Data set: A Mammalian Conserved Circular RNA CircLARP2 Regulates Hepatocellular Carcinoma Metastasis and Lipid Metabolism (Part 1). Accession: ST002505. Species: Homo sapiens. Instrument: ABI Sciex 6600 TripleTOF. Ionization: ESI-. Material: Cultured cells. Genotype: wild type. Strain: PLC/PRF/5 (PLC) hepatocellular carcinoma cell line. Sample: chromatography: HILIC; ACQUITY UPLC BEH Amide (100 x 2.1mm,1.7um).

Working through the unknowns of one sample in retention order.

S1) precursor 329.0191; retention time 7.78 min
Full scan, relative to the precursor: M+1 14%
[74.027] 60
[78.959] 850 "O3P-"
[96.969] 999 "H2O4P-"
[100.005] 90 "C3H2NO3-"
[108.046] 60 "C6H6NO-"
[123.057] 90
[148.968] 60
[153.069] 120
[178.880] 90
[185.057] 90
Assignment: C8H14N2O8PS-; most likely C8H15N2O8PS as [M-H]-. No structure assigned. Estimated probability 0.86.
Ranked candidates for C8H15N2O8PS [M-H]-: O=C(O)CNC(=O)C(CS)NC(=O)CCOP(=O)(O)O (in silico) 0.16 | none of these 0.84

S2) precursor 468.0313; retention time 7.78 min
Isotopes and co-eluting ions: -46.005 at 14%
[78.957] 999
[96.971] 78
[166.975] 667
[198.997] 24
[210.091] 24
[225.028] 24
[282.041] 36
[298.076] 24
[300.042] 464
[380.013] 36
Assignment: Reads as inorganic or metal-containing ion. Estimated probability 0.80.

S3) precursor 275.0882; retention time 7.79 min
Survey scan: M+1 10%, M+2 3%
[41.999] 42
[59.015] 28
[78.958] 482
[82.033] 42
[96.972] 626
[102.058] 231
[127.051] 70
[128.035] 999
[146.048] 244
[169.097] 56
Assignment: The ion is C10H15N2O7-. Much of the strong signal is not assigned to this ion.

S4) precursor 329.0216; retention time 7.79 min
[41.997] 43 "CNO-"
[78.957] 541
[96.971] 999 "H2O4P-"
[100.004] 85 "C3H2NO3-"
[123.055] 117 "C6H7N2O-"
[148.968] 107
[153.068] 64
[167.042] 107
[178.884] 119
[185.055] 121 "C7H9N2O4-"
Assignment: C8H14N2O8PS-; most likely C8H15N2O8PS as [M-H]-. No structure assigned. Estimated probability 0.86.
Ranked candidates for C8H15N2O8PS [M-H]-: O=C(O)CNC(=O)C(CS)NC(=O)CCOP(=O)(O)O (in silico) 0.16 | none of these 0.84

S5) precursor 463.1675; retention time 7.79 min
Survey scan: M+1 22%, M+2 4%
[78.959] 176
[96.007] 80
[96.972] 171
[101.073] 80 "C4H9N2O-"
[127.048] 189
[145.063] 999
[241.007] 80
[299.086] 134
[325.113] 230
[445.158] 148 "C17H25N4O10- loss of H2O"
Assignment: C17H27N4O11-; most likely C17H28N4O11 as [M-H]-. No structure assigned. A better scan would help confirm this. Estimated probability 0.88.

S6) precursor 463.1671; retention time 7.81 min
[78.959] 103
[96.011] 82
[96.971] 62
[127.049] 82
[145.062] 999 "C5H9N2O3-"
[174.981] 62
[299.091] 82
[325.115] 314
[445.158] 110 "C17H25N4O10- loss of H2O"
[463.169] 103 "C17H27N4O11- (precursor)"
Assignment: C17H27N4O11-; most likely C17H28N4O11 as [M-H]-. No structure assigned. A better scan would help confirm this. Estimated probability 0.86.

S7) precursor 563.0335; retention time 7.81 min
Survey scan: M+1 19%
[78.958] 115 "O3P-"
[96.972] 199
[166.978] 92 "C2H5N2O3P2-"
[238.995] 115
[241.013] 115
[323.028] 999
[338.979] 92
[384.984] 230
[402.991] 440
[563.031] 345 "C15H21N2O17P2- (precursor)"
Assignment: Tentatively O=C1C(O)C(CO)OC(OP(=O)(O)OP(=O)(O)OCC2OC(n3ccc(=O)[nH]c3=O)C(O)C2O)C1O (C15H22N2O17P2, [M-H]-). Estimated probability 0.69.
Ranked candidates for C15H22N2O17P2 [M-H]-: O=C1C(O)C(CO)OC(OP(=O)(O)OP(=O)(O)OCC2OC(n3ccc(=O)[nH]c3=O)C(O)C2O)C1O 0.69 | none of these 0.31

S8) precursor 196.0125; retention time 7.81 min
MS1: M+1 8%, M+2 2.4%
[78.959] 999 "O3P-"
Assignment: C3H7N3O5P-; most likely C3H8N3O5P as [M-H]-. No structure assigned. Estimated probability 0.81.
Ranked candidates for C3H8N3O5P [M-H]-: phosphoguanidinoacetic acid, NC(=NCC(=O)O)NP(=O)(O)O 0.41 | N=C(N)NC(C(=O)O)P(=O)(O)O 0.03 | [N-]=[N+]=NCC(O)COP(=O)(O)O (in silico) 0.03 | none of these 0.53
